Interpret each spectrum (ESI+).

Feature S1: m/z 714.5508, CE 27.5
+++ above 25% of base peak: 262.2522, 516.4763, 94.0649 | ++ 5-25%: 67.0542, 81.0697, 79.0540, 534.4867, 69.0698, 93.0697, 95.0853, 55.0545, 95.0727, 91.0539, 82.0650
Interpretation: Neutral losses: C6H12O6 to 534.4867. A weak lead: HexCer 34:2;O3, C40H75NO9, [M+H]+.

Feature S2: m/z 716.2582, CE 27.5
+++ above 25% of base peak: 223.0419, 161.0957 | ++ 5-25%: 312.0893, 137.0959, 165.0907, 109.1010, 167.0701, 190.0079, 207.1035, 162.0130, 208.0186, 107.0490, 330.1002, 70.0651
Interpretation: Formula candidates: C26H47NNaO20+ (100% of fragment height). If right, neutral C26H47NO20, [M+Na]+. If C26H47NNaO20+: assigned ions: 312.0893 C8H19NNaO10+, 223.0419 C5H12NaO8+, 161.0957 C11H13O+, 137.0959 C9H13O+.

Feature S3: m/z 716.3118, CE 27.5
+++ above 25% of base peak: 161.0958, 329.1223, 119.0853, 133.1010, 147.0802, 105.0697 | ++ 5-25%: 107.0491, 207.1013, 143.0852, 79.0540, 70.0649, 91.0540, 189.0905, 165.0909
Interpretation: Peaks explained: 329.1223 C15H21O8+, 161.0958 C11H13O+, 133.1010 C10H13+, 119.0853 C9H11+. Ion formula probably C33H50NO16+.
Chance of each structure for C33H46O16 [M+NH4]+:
CC(=O)OC1C(O)C(O)(CO)C2C(OC(C)=O)C3(O)C(C=C(COC(=O)CC(C)C)C=CC(OC(C)=O)C2(C)C1OC(C)=O)OC(=O)C3C 14%
other 86%

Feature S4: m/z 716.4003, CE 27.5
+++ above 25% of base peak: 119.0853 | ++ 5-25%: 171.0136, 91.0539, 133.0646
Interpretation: Formula candidates: C39H58NO11+ (93% of fragment height). If C39H58NO11+: peaks explained: 171.0136 C3H7O8+, 133.0646 C9H9O+, 119.0853 C9H11+, 91.0539 C7H7+.

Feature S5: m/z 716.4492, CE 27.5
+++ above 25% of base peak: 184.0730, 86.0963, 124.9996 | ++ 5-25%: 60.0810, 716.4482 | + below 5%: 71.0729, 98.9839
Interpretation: Formula candidates: C37H67NO10P+ (97% of fragment height). If C37H67NO10P+: fragments: 184.0730 C5H15NO4P+, 124.9996 C2H6O4P+, 86.0963 C5H12N+.

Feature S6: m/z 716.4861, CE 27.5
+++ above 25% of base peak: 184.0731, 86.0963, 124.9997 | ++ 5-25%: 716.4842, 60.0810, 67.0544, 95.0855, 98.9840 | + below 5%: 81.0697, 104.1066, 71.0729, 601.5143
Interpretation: Formula candidates: C38H71NO9P+ (91% of fragment height). If right, neutral C38H70NO9P, [M+H]+. If C38H71NO9P+: main product ions: 184.0731 C5H15NO4P+, 124.9997 C2H6O4P+, 95.0855 C7H11+, 86.0963 C5H12N+, 67.0544 C5H7+, 60.0810 C3H10N+.

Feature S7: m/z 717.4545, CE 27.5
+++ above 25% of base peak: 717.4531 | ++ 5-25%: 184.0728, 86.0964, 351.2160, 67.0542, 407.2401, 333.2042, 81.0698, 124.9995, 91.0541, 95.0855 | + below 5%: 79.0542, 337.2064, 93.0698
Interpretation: Small ions: 95.0855 C7H11+, 93.0698 C7H9+, 91.0541 C7H7+, 86.0964 C5H12N+, 81.0698 C6H9+, 79.0542 C6H7+, 67.0542 C5H7+. Often a marker: 91.0541 (benzyl or tropylium); isomers are possible.

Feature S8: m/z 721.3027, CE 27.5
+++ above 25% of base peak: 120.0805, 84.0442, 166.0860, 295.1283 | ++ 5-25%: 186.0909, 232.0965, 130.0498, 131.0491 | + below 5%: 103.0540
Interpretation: Small ions: 130.0498 C5H8NO3+, 120.0805 C8H10N+, 84.0442 C4H6NO+. Often a marker: 120.0805 (phenylalanine immonium), 84.0442 (glutamate or glutamine fragment); isomers are possible.

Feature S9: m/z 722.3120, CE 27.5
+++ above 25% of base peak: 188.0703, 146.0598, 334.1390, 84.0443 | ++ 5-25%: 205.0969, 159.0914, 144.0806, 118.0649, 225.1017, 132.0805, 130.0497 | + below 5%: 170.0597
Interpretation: Small ions: 159.0914 C10H11N2+, 144.0806 C10H10N+, 132.0805 C9H10N+, 130.0497 C5H8NO3+, 118.0649 C8H8N+, 84.0443 C4H6NO+. Often a marker: 159.0914 (tryptophan immonium), 84.0443 (glutamate or glutamine fragment); isomers are possible.

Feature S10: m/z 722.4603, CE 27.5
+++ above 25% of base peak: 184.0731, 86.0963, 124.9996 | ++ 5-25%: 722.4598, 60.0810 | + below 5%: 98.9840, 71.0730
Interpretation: Fragments: 184.0731 C5H15NO4P+, 124.9996 C2H6O4P+, 86.0963 C5H12N+. Likely the lipid PC 28:2;O3 (C36H68NO11P, [M+H]+).

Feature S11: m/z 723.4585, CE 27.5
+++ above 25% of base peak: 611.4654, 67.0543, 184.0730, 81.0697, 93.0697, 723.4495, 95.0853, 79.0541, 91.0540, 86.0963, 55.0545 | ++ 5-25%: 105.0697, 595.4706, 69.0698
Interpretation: Small ions: 95.0853 C7H11+, 93.0697 C7H9+, 91.0540 C7H7+, 86.0963 C5H12N+, 81.0697 C6H9+, 79.0541 C6H7+, 67.0543 C5H7+, 55.0545 C4H7+. Often a marker: 91.0540 (benzyl or tropylium); isomers are possible. Formula candidates: C42H63N2O8+ (89% of fragment height).

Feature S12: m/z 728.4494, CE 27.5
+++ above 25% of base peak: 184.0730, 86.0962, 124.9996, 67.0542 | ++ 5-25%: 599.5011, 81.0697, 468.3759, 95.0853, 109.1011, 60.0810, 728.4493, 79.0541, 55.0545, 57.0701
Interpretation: Main product ions: 184.0730 C5H15NO4P+, 124.9996 C2H6O4P+, 86.0962 C5H12N+, 67.0542 C5H7+. A weak lead: PS 32:4, C38H66NO10P, [M+H]+.

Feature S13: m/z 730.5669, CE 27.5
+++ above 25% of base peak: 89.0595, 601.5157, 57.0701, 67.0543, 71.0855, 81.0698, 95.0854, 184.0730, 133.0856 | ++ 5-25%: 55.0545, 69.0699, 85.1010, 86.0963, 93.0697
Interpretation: Assigned ions: 89.0595 C4H9O2+, 57.0701 C4H9+. [M+NH4]+ of C37H76O12; a weak lead is CCCCCCCCCCCCCCCOCCOCCOCCOCCOCCOCCOCCOCCOCCOCCOCCO or something close to it. Class: Organooxygen compounds.
Chance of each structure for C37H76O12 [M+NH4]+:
CCCCCCCCCCCCCCCOCCOCCOCCOCCOCCOCCOCCOCCOCCOCCOCCO 32%
other 68%

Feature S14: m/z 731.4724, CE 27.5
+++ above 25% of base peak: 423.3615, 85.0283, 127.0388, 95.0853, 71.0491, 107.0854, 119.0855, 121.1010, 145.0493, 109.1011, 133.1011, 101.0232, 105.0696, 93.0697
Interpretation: Ion formula probably C42H67O10+.

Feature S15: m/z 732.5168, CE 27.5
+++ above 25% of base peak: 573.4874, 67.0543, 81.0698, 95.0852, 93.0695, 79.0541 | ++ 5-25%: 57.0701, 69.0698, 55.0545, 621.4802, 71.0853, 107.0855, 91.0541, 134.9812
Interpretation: Small ions: 95.0852 C7H11+, 93.0695 C7H9+, 81.0698 C6H9+, 79.0541 C6H7+, 69.0698 C5H9+, 67.0543 C5H7+, 57.0701 C4H9+, 55.0545 C4H7+. Formula candidates: C39H75NO9P+ (93% of fragment height). If right, neutral C39H74NO9P, [M+H]+.

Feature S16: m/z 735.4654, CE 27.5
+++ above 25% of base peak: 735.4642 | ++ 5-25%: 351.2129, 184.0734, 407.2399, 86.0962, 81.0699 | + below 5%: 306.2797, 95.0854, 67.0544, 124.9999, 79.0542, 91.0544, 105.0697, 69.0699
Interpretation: Small ions: 105.0697 C8H9+, 95.0854 C7H11+, 91.0544 C7H7+, 86.0962 C5H12N+, 81.0699 C6H9+, 79.0542 C6H7+, 69.0699 C5H9+, 67.0544 C5H7+. Often a marker: 91.0544 (benzyl or tropylium); isomers are possible.

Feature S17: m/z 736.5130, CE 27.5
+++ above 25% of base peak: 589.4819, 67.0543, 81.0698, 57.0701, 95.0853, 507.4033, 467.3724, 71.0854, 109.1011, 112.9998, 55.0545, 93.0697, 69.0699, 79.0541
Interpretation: Formula candidates: C38H75NO10P+ (97% of fragment height); C45H70NO7+ (92% of fragment height). If right, neutral C38H74NO10P, [M+H]+. If C38H75NO10P+: main product ions: 589.4819 C37H65O5+, 81.0698 C6H9+, 67.0543 C5H7+.

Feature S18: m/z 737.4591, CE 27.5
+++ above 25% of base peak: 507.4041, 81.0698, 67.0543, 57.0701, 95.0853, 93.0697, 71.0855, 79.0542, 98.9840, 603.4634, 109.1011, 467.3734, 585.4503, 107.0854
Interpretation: Small ions: 109.1011 C8H13+, 95.0853 C7H11+, 93.0697 C7H9+, 81.0698 C6H9+, 79.0542 C6H7+, 71.0855 C5H11+, 67.0543 C5H7+, 57.0701 C4H9+. Formula candidates: C42H66NaO9+ (100% of fragment height); C39H65N2O11+ (96% of fragment height).

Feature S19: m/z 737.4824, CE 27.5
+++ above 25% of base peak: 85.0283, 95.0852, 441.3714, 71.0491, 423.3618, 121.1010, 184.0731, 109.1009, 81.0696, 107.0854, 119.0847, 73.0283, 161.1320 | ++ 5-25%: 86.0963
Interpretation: Small ions: 121.1010 C9H13+, 109.1009 C8H13+, 107.0854 C8H11+, 95.0852 C7H11+, 85.0283 C4H5O2+, 81.0696 C6H9+, 73.0283 C3H5O2+, 71.0491 C4H7O+.

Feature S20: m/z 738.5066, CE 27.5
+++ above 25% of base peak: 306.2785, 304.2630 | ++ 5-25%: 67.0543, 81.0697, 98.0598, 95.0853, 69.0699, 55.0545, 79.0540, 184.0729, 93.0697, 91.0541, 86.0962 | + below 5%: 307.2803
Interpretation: Main product ions: 306.2785 C20H36NO+, 304.2630 C20H34NO+. Ion formula probably C41H73NO8P+.

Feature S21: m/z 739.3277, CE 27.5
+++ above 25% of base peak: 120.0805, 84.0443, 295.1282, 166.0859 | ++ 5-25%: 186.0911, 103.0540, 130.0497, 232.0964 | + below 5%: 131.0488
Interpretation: Small ions: 130.0497 C5H8NO3+, 120.0805 C8H10N+, 103.0540 C8H7+, 84.0443 C4H6NO+. Often a marker: 120.0805 (phenylalanine immonium), 84.0443 (glutamate or glutamine fragment); isomers are possible. Formula candidates: C35H51N2O15+ (95% of fragment height).

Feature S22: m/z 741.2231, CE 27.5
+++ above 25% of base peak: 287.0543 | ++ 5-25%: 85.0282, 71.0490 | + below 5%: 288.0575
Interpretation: Fragments: 287.0543 C15H11O6+, 85.0282 C4H5O2+. [M+H]+ of C33H40O19; a weak lead is CC1OC(Oc2c(-c3ccc(O)cc3)oc3cc(OC4OC(CO)C(O)C(O)C4OC4OC(C)C(O)C(O)C4O)cc(O)c3c2=O)C(O)C(O)C1O or something close to it. Class: Flavonoids.
Chance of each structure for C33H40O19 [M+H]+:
Kaempferol-3-Glucoside-2''-Rhamnoside-7-Rhamnoside, CC1OC(Oc2cc(O)c3c(=O)c(OC4OC(CO)C(O)C(O)C4OC4OC(C)C(O)C(O)C4O)c(-c4ccc(O)cc4)oc3c2)C(O)C(O)C1O 16%
CC1OC(Oc2cc(O)c3c(=O)c(OC4OC(C)C(O)C(O)C4OC4OC(CO)C(O)C(O)C4O)c(-c4ccc(O)cc4)oc3c2)C(O)C(O)C1O 10%
CC1OC(Oc2c(-c3ccc(O)cc3)oc3cc(OC4OC(CO)C(O)C(O)C4OC4OC(C)C(O)C(O)C4O)cc(O)c3c2=O)C(O)C(O)C1O 9%
CC1OC(Oc2cc(O)c3c(=O)c(OC4OC(C)C(OC5OC(CO)C(O)C(O)C5O)C(O)C4O)c(-c4ccc(O)cc4)oc3c2)C(O)C(O)C1O 8%
other 57%

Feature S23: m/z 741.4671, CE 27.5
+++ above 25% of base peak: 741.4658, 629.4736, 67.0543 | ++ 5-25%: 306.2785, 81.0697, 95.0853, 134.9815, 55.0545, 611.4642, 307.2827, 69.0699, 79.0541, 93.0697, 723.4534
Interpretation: Small ions: 95.0853 C7H11+, 93.0697 C7H9+, 81.0697 C6H9+, 79.0541 C6H7+, 69.0699 C5H9+, 67.0543 C5H7+, 55.0545 C4H7+.

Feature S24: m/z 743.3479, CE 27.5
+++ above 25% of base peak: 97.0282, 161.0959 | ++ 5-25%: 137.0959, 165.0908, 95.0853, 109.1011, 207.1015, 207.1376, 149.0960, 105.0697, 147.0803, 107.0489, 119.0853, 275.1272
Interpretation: Small ions: 149.0960 C10H13O+, 137.0959 C9H13O+, 119.0853 C9H11+, 109.1011 C8H13+, 107.0489 C7H7O+, 105.0697 C8H9+, 97.0282 C5H5O2+, 95.0853 C7H11+. Formula candidates: C36H55O16+ (100% of fragment height). If right, neutral C36H54O16, [M+H]+.

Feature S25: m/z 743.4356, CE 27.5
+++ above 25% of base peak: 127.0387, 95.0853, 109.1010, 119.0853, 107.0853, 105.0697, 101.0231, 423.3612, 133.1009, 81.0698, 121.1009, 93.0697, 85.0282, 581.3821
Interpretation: Neutral losses: C6H10O5 to 581.3821. Formula candidates: C42H63O11+ (100% of fragment height). If right, neutral C42H62O11, [M+H]+. If C42H63O11+: fragments: 127.0387 C6H7O3+, 109.1010 C8H13+, 95.0853 C7H11+.

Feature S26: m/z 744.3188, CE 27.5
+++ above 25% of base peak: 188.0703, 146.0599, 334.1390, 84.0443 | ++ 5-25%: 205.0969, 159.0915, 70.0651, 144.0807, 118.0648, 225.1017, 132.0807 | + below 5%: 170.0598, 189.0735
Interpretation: Small ions: 159.0915 C10H11N2+, 144.0807 C10H10N+, 132.0807 C9H10N+, 118.0648 C8H8N+, 84.0443 C4H6NO+, 70.0651 C4H8N+. Often a marker: 84.0443 (glutamate or glutamine fragment); isomers are possible.

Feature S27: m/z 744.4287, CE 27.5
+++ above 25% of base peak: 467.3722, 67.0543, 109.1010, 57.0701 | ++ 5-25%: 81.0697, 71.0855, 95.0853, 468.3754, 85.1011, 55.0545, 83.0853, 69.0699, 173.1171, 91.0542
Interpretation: Small ions: 109.1010 C8H13+, 95.0853 C7H11+, 85.1011 C6H13+, 81.0697 C6H9+, 71.0855 C5H11+, 67.0543 C5H7+, 57.0701 C4H9+, 55.0545 C4H7+. Formula candidates: C34H67NO14P+ (100% of fragment height); C39H63NNaO11+ (95% of fragment height).

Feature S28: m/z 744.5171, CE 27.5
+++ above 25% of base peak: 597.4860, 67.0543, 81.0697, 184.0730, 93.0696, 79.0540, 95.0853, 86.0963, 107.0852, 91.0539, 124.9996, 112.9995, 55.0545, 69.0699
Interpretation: Assigned ions: 81.0697 C6H9+, 67.0543 C5H7+. Ion formula probably C40H75NO9P+.

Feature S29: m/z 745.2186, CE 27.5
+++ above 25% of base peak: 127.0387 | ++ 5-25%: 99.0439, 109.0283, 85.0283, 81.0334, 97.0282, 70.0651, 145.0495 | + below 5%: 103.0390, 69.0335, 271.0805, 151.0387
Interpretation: Peaks explained: 127.0387 C6H7O3+, 109.0283 C6H5O2+, 99.0439 C5H7O2+, 97.0282 C5H5O2+, 85.0283 C4H5O2+, 81.0334 C5H5O+. Ion formula probably C32H41O20+.

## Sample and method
Species named by the depositors: Glycine max
MS platform: Q Exactive
Study: Reference metabolome of Glycine max, several tissues, redundant spectra removed
